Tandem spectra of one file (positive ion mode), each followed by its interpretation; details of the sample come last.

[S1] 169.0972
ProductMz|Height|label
70.066|27|C4H8N+ (C4H5NO2 lost)
71.069|12|
72.045|5|C3H6NO+ (C5H7NO lost)
72.073|4|
72.081|8|C4H10N+ (C4H3NO2 lost)
79.055|1|
81.071|1|
83.086|2|
84.081|5|C5H10N+ (C3H3NO2 lost)
85.040|5|C3H5N2O+ (C5H8O lost)
86.097|5|C5H12N+ (C3HNO2 lost)
87.044|4|
89.071|3|
95.050|1|
96.081|1|
97.040|27|C4H5N2O+ (C4H8O lost)
97.065|3|
98.061|4|
98.097|4|C6H12N+ (C2HNO2 lost)
99.064|3|
100.065|3|
100.076|2|
111.045|2|
112.076|3|
114.092|2|
115.039|6|
125.024|5|
125.071|100|C6H9N2O+ (C2H4O lost)
126.092|8|C7H12NO+ (HNCO lost)
129.102|7|
139.003|2|
143.108|2|
143.118|2|
153.019|3|
153.066|99|C7H9N2O2+ (CH4 lost)
154.086|7|
Annotation: Ion C8H13N2O2+, likely [M+H]+ of C8H12N2O2; structure open. Retention time: 5.3 min.

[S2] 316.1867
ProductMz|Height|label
70.066|100|C4H8N+
72.081|4|
84.081|9|C5H10N+
86.097|20|C5H12N+
98.061|3|
106.050|1|
116.071|3|
126.055|1|
129.102|5|C6H13N2O+
130.086|4|C6H12NO2+
142.086|2|
147.113|3|
183.149|14|C10H19N2O+
185.092|3|
203.103|82|C8H15N2O4+
211.144|15|C11H19N2O2+
229.118|2|
298.176|2|
316.187|20|precursor
Annotation: [M+H]+ of C14H25N3O5; a weak lead is Leu-Pro-Ser, CC(C)CC(N)C(=O)N1CCCC1C(=O)NC(CO)C(=O)O or something close to it. Retention time: 5.4 min.
Ranked candidates for C14H25N3O5 [M+H]+: Ile-Pro-Ser, CCC(C)C(N)C(=O)N1CCCC1C(=O)NC(CO)C(=O)O, p=0.30; Leu-Pro-Ser, CC(C)CC(N)C(=O)N1CCCC1C(=O)NC(CO)C(=O)O, p=0.03; none of these, p=0.67

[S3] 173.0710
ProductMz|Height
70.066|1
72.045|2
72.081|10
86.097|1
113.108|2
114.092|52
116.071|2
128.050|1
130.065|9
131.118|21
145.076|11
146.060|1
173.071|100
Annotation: Best ion formula, uncertain: C10H9N2O+. Another ion of the same compound would help confirm this. Retention time: 5.4 min.

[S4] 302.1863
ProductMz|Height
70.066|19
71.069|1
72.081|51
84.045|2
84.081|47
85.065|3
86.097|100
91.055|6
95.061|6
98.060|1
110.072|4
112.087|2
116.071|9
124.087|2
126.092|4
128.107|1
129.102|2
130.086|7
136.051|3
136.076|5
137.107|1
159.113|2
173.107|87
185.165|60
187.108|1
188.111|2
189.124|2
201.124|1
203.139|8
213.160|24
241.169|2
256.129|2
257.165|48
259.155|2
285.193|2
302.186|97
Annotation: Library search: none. Tentative formulas, best first: C17H24N3O2+ (79% of fragment height). If right, neutral C17H23N3O2, [M+H]+. Under C17H24N3O2+: peaks explained: 257.165 C16H21N2O+, 213.160 C11H21N2O2+, 173.107 C11H13N2+, 136.076 C8H10NO+, 130.086 C6H12NO2+, 116.071 C5H10NO2+, 95.061 C5H7N2+, 91.055 C7H7+, 86.097 C5H12N+, 84.081 C5H10N+, 72.081 C4H10N+, 70.066 C4H8N+. Losses from the precursor: CH3NO to 257.165. Retention time: 5.3 min.

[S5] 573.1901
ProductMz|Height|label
70.066|1|
83.011|3|
84.082|1|
113.021|3|
129.103|1|
208.058|7|C8H11NNaO4+
209.062|4|
226.068|18|C8H13NNaO5+
227.072|9|C14H11O3+
298.090|100|C11H17NNaO7+
299.093|98|C17H15O5+
Annotation: Ion C22H34N2NaO14+, likely [2M+Na]+ of C11H17NO7; structure open. Another ion of the same compound would help confirm this. Retention time: 5.4 min.

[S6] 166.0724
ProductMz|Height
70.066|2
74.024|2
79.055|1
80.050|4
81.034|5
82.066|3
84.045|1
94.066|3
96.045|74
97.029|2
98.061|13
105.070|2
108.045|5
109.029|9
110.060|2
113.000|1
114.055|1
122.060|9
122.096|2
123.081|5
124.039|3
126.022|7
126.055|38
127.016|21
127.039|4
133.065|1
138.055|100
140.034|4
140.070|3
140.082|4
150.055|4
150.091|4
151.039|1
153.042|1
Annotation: Best ion formula, uncertain: C6H8N5O+. This scan alone may not settle the call. Retention time: 5.5 min.

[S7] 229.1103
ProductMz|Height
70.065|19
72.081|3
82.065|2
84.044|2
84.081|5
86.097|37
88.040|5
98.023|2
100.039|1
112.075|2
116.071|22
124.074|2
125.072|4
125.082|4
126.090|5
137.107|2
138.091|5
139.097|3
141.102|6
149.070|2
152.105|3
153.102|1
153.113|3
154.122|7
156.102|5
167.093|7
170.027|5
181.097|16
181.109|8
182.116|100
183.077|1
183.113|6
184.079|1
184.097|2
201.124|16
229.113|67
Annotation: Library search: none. No formula scored well. Fragments with one fitting formula: 167.093 C7H11N4O+, 141.102 C7H13N2O+, 86.097 C5H12N+, 84.081 C5H10N+, 70.065 C4H8N+. Retention time: 5.4 min.

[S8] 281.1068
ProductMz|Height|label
81.045|10|C4H5N2+
82.053|3|
84.081|1|
95.061|3|
104.053|7|C4H10NS+
110.072|5|C5H8N3+
120.081|2|
122.072|30|C6H8N3+
123.079|100|C6H9N3+•
150.056|1|
150.068|1|
160.043|1|
165.077|9|C7H9N4O+
281.107|90|precursor
Annotation: [M+H]+ of C12H16N4O2S; best candidate, uncertain: Cc1ncc(Cn2c(C)c(CCO)sc2=O)c(N)n1. Retention time: 5.3 min.
Ranked candidates for C12H16N4O2S [M+H]+: Cc1ncc(Cn2c(C)c(CCO)sc2=O)c(N)n1, p=0.66; none of these, p=0.34

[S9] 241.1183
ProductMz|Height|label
70.066|13|C4H8N+
71.061|9|C3H7N2+
72.081|10|C4H10N+
82.066|5|C5H8N+
83.061|14|C4H7N2+
84.045|12|C4H6NO+
84.081|21|C5H10N+
86.061|7|C4H8NO+
86.097|46|C5H12N+
88.040|5|C3H6NO2+
100.076|13|C5H10NO+
102.055|8|C4H8NO2+
110.035|4|
110.097|5|C7H12N+
114.055|5|C5H8NO2+
116.071|5|C5H10NO2+
128.046|12|
129.066|11|C5H9N2O2+
130.050|5|C5H8NO3+
140.082|7|
151.050|4|C7H7N2O2+ (C4H10O2 lost)
151.123|19|C9H15N2+ (C2H2O4 lost)
152.058|18|C7H8N2O2+•
156.077|4|
160.112|4|
167.093|5|
184.108|6|
187.123|6|
197.092|9|C9H13N2O3+ (C2H4O lost)
197.129|54|C10H17N2O2+ (CO2 lost)
211.119|100|
215.118|6|
215.139|24|
225.087|4|
225.123|8|
226.163|10|
Annotation: Best ion formula, uncertain: C11H17N2O4+. Retention time: 5.4 min.

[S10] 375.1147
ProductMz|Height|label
70.029|1|
70.066|3|
72.081|3|
84.045|4|C4H6NO+
84.081|9|C5H10N+
86.097|23|C5H12N+
87.056|1|
88.040|1|
97.029|1|
101.071|1|
102.055|2|
110.035|19|C4H4N3O+
110.072|5|C5H8N3+
128.046|100|C4H6N3O2+
129.103|8|C6H13N2O+
130.050|4|
130.086|2|
131.118|1|
133.050|1|
147.076|5|C5H11N2O3+
147.113|2|
152.046|2|
157.133|1|
197.067|2|
201.124|3|
206.056|2|
217.083|1|
224.067|1|
225.062|4|
242.077|2|
243.072|35|C8H11N4O5+
245.077|2|
260.088|2|
321.083|1|
357.104|1|
Annotation: [M+H]+ of C13H18N4O9; best candidate, uncertain: Nc1c(C(=O)NC(CC(=O)O)C(=O)O)ncn1C1OC(CO)C(O)C1O. Retention time: 5.3 min.
Ranked candidates for C13H18N4O9 [M+H]+: Nc1c(C(=O)NC(CC(=O)O)C(=O)O)ncn1C1OC(CO)C(O)C1O, p=0.64; none of these, p=0.36

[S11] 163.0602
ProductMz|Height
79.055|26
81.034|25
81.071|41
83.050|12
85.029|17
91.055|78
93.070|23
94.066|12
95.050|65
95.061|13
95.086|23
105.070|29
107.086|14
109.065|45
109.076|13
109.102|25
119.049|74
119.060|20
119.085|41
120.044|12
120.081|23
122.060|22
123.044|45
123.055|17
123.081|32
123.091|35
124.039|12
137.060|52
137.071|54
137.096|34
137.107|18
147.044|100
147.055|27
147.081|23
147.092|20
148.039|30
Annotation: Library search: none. No formula scored well. Fragments with one fitting formula: 120.044 C7H6NO+, 119.060 C7H7N2+, 109.065 C7H9O+, 95.061 C5H7N2+, 95.050 C6H7O+, 94.066 C6H8N+, 93.070 C7H9+, 85.029 C4H5O2+, 83.050 C5H7O+. Retention time: 5.6 min.

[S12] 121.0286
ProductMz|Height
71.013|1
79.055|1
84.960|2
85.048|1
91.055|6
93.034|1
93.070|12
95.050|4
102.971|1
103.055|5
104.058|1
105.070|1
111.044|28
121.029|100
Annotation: Composition C7H5O2+; not identified further. Retention time: 5.6 min.

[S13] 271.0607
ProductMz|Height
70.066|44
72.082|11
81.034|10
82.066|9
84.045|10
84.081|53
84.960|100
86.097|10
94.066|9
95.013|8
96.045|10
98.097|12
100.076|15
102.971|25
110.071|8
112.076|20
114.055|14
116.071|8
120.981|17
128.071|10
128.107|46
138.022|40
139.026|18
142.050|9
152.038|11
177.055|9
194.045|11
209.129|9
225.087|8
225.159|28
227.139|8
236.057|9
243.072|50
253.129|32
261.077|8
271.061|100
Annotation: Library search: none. No formula scored well. Fragments with one fitting formula: 142.050 C6H8NO3+, 128.071 C6H10NO2+, 116.071 C5H10NO2+, 114.055 C5H8NO2+, 112.076 C6H10NO+, 110.071 C5H8N3+, 100.076 C5H10NO+, 96.045 C5H6NO+, 95.013 C5H3O2+, 94.066 C6H8N+, 86.097 C5H12N+, 84.081 C5H10N+, 84.045 C4H6NO+, 82.066 C5H8N+, 81.034 C5H5O+. Retention time: 5.4 min.

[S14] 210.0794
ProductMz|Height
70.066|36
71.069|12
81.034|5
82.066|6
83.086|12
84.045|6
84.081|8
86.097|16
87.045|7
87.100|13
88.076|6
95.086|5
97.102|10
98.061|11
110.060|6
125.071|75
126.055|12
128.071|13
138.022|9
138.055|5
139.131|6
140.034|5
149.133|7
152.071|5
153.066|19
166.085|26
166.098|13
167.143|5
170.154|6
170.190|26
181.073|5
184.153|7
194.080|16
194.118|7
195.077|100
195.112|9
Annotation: Composition C7H16NO4S+; not identified further. This scan alone may not settle the call. Much of the strong signal is not assigned to this ion. Retention time: 5.4 min.

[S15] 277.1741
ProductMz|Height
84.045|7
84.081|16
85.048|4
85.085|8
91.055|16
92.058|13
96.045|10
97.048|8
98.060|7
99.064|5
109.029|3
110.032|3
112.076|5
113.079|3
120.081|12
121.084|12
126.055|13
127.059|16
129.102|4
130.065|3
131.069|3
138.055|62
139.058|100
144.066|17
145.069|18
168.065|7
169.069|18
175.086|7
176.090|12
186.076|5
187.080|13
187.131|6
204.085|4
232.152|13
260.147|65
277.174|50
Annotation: Best ion formula, uncertain: C15H22N3O2+. What was isolated is the M+1 isotope of that ion. Retention time: 5.2 min.

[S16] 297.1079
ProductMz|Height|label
70.029|30|C3H4NO+
70.066|2|
74.024|11|C2H4NO2+
84.082|2|
88.040|2|
91.055|7|C7H7+
95.050|2|
95.061|2|
99.056|2|
107.050|4|
110.072|7|
116.071|2|
119.049|16|C8H7O+
123.044|16|C7H7O2+
134.081|4|C5H12NO3+
135.068|2|
136.076|100|C8H10NO+
141.102|1|
146.060|4|
147.044|9|C9H7O2+
148.076|1|
153.041|1|
156.077|4|
162.091|1|
165.055|35|C9H9O3+
182.081|30|C9H12NO3+
188.070|1|
192.065|2|
205.097|4|
233.091|2|
234.076|3|
251.102|47|C12H15N2O4+ (CH2O2 lost)
279.096|1|
279.146|2|
297.108|15|precursor
Annotation: [M+H]+ of C13H16N2O6; best candidate, uncertain: NC(CC(=O)NC(Cc1ccc(O)cc1)C(=O)O)C(=O)O. Retention time: 5.5 min.
Ranked candidates for C13H16N2O6 [M+H]+: NC(CC(=O)NC(Cc1ccc(O)cc1)C(=O)O)C(=O)O, p=0.61; Aspartyltyrosine, NC(CC(=O)O)C(=O)NC(Cc1ccc(O)cc1)C(=O)O, p=0.09; none of these, p=0.30

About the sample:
Source: Streptomyces cattleya
Mass spectrometer: Q Exactive
Study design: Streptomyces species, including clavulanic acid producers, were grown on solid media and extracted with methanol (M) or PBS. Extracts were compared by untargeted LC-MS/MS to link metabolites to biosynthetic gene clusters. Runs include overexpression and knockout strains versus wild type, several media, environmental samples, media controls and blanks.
Medium: R5A
Genotype: wild type
Extract: methanol
Data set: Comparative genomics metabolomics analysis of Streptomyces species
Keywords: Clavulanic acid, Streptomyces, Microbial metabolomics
